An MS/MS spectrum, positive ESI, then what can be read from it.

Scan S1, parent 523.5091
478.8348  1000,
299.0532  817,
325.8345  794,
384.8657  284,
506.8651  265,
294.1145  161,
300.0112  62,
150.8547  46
Reads as inorganic or metal-containing ion. It comes off at 112 s.

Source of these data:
Sample origin: Fungi
Acquired on: amaZon X
Preparation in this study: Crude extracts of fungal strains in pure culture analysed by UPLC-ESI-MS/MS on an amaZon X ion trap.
This injection: setting: root endosphere isolate; method: UPLC-ESI-MS/MS, amaZon X; material: crude extract of pure fungal culture
Data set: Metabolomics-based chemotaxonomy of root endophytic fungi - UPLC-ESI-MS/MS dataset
